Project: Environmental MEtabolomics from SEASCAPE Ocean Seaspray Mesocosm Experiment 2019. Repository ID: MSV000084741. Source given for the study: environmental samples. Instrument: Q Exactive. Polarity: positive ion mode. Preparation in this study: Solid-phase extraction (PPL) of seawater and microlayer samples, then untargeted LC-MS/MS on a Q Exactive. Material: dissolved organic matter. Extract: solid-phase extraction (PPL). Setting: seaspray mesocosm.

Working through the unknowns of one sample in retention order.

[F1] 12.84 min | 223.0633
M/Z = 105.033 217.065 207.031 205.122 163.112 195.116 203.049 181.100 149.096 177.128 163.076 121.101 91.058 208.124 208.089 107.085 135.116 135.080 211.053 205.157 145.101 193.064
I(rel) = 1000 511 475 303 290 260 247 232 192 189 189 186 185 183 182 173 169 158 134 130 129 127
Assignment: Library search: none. No formula scored well. Fragments with one fitting formula: 107.085 C8H11+.

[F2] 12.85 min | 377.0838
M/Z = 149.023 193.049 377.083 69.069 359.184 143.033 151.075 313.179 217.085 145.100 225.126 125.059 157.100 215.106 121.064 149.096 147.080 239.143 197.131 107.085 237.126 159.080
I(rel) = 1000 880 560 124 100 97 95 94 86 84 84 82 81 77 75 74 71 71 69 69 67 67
ion = [C8H5O3+] [C10H9O4+ (C6H9NaO5 lost)] [C16H18NaO9+ (precursor)] [C5H9+] - [C6H7O4+] [C9H11O2+] - [C13H13O3+ (C3H5NaO6 lost)] [C11H13+] - [C7H9O2+] - [C14H15O2+ (C2H3NaO7 lost)] [C8H9O+] [C10H13O+] [C10H11O+] - - [C8H11+] - [C11H11O+]
Assignment: Tentative composition C16H18NaO9+. A better scan would help confirm this.
Structure candidates for C16H18O9 [M+Na]+, most likely first: Scopolin, COc1cc2ccc(=O)oc2cc1OC1OC(CO)C(O)C(O)C1O: 0.18; Magnolioside, COc1cc2oc(=O)ccc2cc1OC1OC(CO)C(O)C(O)C1O: 0.03; none of these: 0.79

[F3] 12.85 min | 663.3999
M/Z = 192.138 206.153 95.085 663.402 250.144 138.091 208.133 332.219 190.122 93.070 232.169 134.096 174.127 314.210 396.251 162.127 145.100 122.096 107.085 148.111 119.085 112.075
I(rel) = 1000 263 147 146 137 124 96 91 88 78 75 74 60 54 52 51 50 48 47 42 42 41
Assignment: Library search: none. Formula candidates: C39H55N2O7+ (score 0.15, explains 80%). Fragments with one fitting formula: 174.127 C12H16N+, 138.091 C8H12NO+, 134.096 C9H12N+, 95.085 C7H11+, 93.070 C7H9+.

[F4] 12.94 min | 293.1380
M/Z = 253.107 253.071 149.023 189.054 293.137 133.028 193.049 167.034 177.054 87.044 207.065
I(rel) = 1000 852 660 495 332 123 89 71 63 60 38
ion = [C13H17O5+ (C3H4 lost)] - [C8H5O3+ (C8H16O2 lost)] [C11H9O3+ (C5H12O2 lost)] [C16H21O5+ (precursor)] [C8H5O2+ (C8H16O3 lost)] [C10H9O4+ (C6H12O lost)] [C8H7O4+ (C8H14O lost)] [C10H9O3+ (C6H12O2 lost)] [C4H7O2+] -
Assignment: Tentative composition C16H21O5+.

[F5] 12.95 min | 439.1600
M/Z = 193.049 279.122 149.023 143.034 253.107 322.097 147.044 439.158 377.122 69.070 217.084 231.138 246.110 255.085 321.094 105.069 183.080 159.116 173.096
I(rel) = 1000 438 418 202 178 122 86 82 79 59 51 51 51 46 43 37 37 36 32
ion = [C10H9O4+] [C15H19O5+ (C6H8O5 lost)] [C8H5O3+] [C6H7O4+] [C13H17O5+ (C8H10O5 lost)] - [C9H7O2+] [C21H27O10+ (precursor)] [C19H21O8+ (C2H6O2 lost)] [C5H9+] - [C15H19O2+] - [C12H15O6+ (C9H12O4 lost)] - - - - -
Assignment: Ion C21H27O10+, likely [M+H]+ of C21H26O10; structure open.

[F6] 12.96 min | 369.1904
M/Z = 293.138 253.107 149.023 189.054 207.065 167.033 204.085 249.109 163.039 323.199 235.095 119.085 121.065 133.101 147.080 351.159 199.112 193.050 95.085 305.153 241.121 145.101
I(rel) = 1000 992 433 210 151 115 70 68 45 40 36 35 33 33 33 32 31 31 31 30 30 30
ion = [C16H21O5+ (C3H8O2 lost)] [C13H17O5+ (C6H12O2 lost)] [C8H5O3+] [C11H9O3+ (C8H20O4 lost)] [C11H11O4+ (C8H18O3 lost)] [C8H7O4+] - - [C9H7O3+] - - - - - - - - - - - - -
Assignment: Ion C19H29O7+, likely [M+H]+ of C19H28O7; structure open.

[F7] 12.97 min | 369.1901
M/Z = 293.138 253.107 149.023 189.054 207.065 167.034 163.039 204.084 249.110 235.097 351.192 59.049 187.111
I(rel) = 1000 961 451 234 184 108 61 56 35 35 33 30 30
ion = [C16H21O5+ (C3H8O2 lost)] [C13H17O5+ (C6H12O2 lost)] [C8H5O3+] [C11H9O3+ (C8H20O4 lost)] [C11H11O4+ (C8H18O3 lost)] [C8H7O4+] [C9H7O3+] - - - - - -
Assignment: Ion C19H29O7+, likely [M+H]+ of C19H28O7; structure open.

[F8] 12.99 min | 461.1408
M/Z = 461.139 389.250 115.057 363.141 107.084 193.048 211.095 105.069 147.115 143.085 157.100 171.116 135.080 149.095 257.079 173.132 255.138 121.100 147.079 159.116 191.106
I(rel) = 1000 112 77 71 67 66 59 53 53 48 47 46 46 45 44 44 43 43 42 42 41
ion = [C21H26NaO10+ (precursor)] - - [C17H24NaO7+ (C4H2O3 lost)] [C8H11+] - - [C8H9+] - [C11H11+] [C12H13+] [C13H15+] [C9H11O+] [C10H13O+] - [C13H17+] [C17H19O2+] [C9H13+] [C10H11O+] [C12H15+] [C12H15O2+]
Assignment: Tentative composition C21H26NaO10+. A better scan would help confirm this.

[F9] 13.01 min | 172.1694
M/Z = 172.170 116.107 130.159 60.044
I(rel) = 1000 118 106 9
ion = [C10H22NO+ (precursor)] [C6H14NO+ (C4H8 lost)] [C8H20N+ (C2H2O lost)] [C2H6NO+ (C8H16 lost)]
Assignment: [M+H]+ of C10H21NO, probably N,N-Dibutylacetamide, CCCCN(CCCC)C(C)=O.
Structure candidates for C10H21NO [M+H]+, most likely first: N,N-Dibutylacetamide, CCCCN(CCCC)C(C)=O: 0.71; none of these: 0.29

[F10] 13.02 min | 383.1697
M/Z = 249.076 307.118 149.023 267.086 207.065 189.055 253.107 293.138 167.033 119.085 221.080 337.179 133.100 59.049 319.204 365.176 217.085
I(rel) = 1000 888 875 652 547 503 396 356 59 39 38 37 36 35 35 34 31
ion = [C13H13O5+ (C6H14O3 lost)] [C16H19O6+ (C3H8O2 lost)] [C8H5O3+] [C13H15O6+ (C6H12O2 lost)] [C11H11O4+ (C8H16O4 lost)] [C11H9O3+ (C8H18O5 lost)] [C13H17O5+ (C6H10O3 lost)] [C16H21O5+ (C3H6O3 lost)] [C8H7O4+] - - - - - - - -
Assignment: Ion C19H27O8+, likely [M+H]+ of C19H26O8; structure open. Class: Benzene and substituted derivatives.

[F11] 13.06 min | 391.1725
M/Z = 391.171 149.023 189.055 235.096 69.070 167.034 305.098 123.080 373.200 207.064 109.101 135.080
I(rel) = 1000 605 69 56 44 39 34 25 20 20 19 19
ion = [C19H28NaO7+ (precursor)] [C8H5O3+] [C11H9O3+] [C13H15O4+ (C6H13NaO3 lost)] [C5H9+] [C8H7O4+] - [C8H11O+] - - - -
Assignment: Tentative composition C19H28NaO7+.

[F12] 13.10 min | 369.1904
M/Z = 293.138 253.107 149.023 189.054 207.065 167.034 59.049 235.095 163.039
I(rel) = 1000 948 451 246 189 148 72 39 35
ion = [C16H21O5+ (C3H8O2 lost)] [C13H17O5+ (C6H12O2 lost)] [C8H5O3+] [C11H9O3+ (C8H20O4 lost)] [C11H11O4+ (C8H18O3 lost)] [C8H7O4+] [C3H7O+] - -
Assignment: Ion C19H29O7+, likely [M+H]+ of C19H28O7; structure open.

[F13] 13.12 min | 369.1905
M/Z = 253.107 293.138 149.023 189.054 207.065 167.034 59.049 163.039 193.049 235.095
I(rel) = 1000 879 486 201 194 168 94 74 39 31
ion = [C13H17O5+ (C6H12O2 lost)] [C16H21O5+ (C3H8O2 lost)] [C8H5O3+] [C11H9O3+ (C8H20O4 lost)] [C11H11O4+ (C8H18O3 lost)] [C8H7O4+] [C3H7O+] [C9H7O3+] - -
Assignment: Ion C19H29O7+, likely [M+H]+ of C19H28O7; structure open.

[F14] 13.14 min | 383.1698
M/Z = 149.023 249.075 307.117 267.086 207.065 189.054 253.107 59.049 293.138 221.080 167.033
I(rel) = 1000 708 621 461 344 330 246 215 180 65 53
ion = [C8H5O3+] [C13H13O5+ (C6H14O3 lost)] [C16H19O6+ (C3H8O2 lost)] [C13H15O6+ (C6H12O2 lost)] [C11H11O4+ (C8H16O4 lost)] [C11H9O3+ (C8H18O5 lost)] [C13H17O5+ (C6H10O3 lost)] [C3H7O+] [C16H21O5+ (C3H6O3 lost)] [C12H13O4+ (C7H14O4 lost)] [C8H7O4+]
Assignment: Ion C19H27O8+, likely [M+H]+ of C19H26O8; structure open.

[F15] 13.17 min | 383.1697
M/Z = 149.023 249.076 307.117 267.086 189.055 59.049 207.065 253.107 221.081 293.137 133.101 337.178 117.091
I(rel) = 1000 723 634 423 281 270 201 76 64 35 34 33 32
ion = [C8H5O3+] [C13H13O5+ (C6H14O3 lost)] [C16H19O6+ (C3H8O2 lost)] [C13H15O6+ (C6H12O2 lost)] [C11H9O3+ (C8H18O5 lost)] [C3H7O+] [C11H11O4+ (C8H16O4 lost)] [C13H17O5+ (C6H10O3 lost)] [C12H13O4+ (C7H14O4 lost)] - - - -
Assignment: Ion C19H27O8+, likely [M+H]+ of C19H26O8; structure open. Class: Benzene and substituted derivatives.

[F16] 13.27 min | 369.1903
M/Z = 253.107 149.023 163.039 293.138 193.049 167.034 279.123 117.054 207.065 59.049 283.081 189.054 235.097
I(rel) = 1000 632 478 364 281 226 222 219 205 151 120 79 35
ion = [C13H17O5+ (C6H12O2 lost)] [C8H5O3+] [C9H7O3+] [C16H21O5+ (C3H8O2 lost)] [C10H9O4+ (C9H20O3 lost)] [C8H7O4+] [C15H19O5+ (C4H10O2 lost)] [C5H9O3+] [C11H11O4+ (C8H18O3 lost)] [C3H7O+] [C13H15O7+ (C6H14 lost)] [C11H9O3+ (C8H20O4 lost)] -
Assignment: Ion C19H29O7+, likely [M+H]+ of C19H28O7; structure open.

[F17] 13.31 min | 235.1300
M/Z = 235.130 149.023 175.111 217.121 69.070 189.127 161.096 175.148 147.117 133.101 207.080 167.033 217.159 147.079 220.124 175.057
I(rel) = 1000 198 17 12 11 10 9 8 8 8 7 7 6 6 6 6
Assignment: Tentative composition C12H20NaO3+. The call may need more than this one scan.

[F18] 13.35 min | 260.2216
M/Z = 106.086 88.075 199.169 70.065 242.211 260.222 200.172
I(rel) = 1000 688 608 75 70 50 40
ion = [C4H12NO2+ (C10H18O lost)] [C4H10NO+ (C10H20O2 lost)] [C12H23O2+ (C2H7NO lost)] [C4H8N+ (C10H22O3 lost)] [C14H28NO2+ (H2O lost)] [C14H30NO3+ (precursor)] -
Assignment: [M+H]+ of C14H29NO3, probably N,N-bis(2-hydroxyethyl)decanamide, CCCCCCCCCC(=O)N(CCO)CCO. Class: Fatty Acyls.
Structure candidates for C14H29NO3 [M+H]+, most likely first: N,N-bis(2-hydroxyethyl)decanamide, CCCCCCCCCC(=O)N(CCO)CCO: 0.77; none of these: 0.23

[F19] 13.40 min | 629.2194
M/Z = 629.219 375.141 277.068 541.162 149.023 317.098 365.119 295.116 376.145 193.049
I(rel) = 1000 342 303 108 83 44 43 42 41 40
ion = [C30H38NaO13+ (precursor)] [C18H24NaO7+] [C12H14NaO6+] - [C8H5O3+] [C15H18NaO6+] [C16H22NaO8+] - - [C10H9O4+]
Assignment: Ion C30H38NaO13+, likely [M+Na]+ of C30H38O13; structure open.

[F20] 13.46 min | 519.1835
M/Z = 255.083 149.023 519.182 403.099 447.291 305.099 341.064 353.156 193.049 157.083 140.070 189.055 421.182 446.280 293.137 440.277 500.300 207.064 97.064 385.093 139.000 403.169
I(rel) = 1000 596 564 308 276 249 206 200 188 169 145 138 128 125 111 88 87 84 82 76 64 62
ion = [C10H16NaO6+] [C8H5O3+] [C24H32NaO11+ (precursor)] [C18H20NaO9+ (C6H12O2 lost)] - [C14H18NaO6+] - [C16H26NaO7+ (C8H6O4 lost)] [C10H9O4+] [C6H14NaO3+] - [C11H9O3+] [C20H30NaO8+ (C4H2O3 lost)] - [C16H21O5+] - - [C11H11O4+] [C6H9O+] - [C4H4NaO4+] -
Assignment: Ion C24H32NaO11+, likely [M+Na]+ of C24H32O11; structure open. Class: Carboxylic acids and derivatives. A better scan would help confirm this.

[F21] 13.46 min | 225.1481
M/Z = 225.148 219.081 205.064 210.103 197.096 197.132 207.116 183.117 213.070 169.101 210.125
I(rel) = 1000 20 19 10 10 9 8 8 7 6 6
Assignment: Tentative composition C13H21O3+. A better scan would help confirm this.

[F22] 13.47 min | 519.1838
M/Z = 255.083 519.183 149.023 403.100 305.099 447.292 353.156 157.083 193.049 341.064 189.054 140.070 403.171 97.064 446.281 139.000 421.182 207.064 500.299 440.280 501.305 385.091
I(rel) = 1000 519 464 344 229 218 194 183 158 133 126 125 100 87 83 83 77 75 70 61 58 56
ion = [C10H16NaO6+] [C24H32NaO11+ (precursor)] [C8H5O3+] [C18H20NaO9+ (C6H12O2 lost)] [C14H18NaO6+] - [C16H26NaO7+ (C8H6O4 lost)] [C6H14NaO3+] [C10H9O4+] - [C11H9O3+] - [C20H28NaO7+ (C4H4O4 lost)] [C6H9O+] - [C4H4NaO4+] [C20H30NaO8+ (C4H2O3 lost)] [C11H11O4+] - - - -
Assignment: Ion C24H32NaO11+, likely [M+Na]+ of C24H32O11; structure open. A better scan would help confirm this.
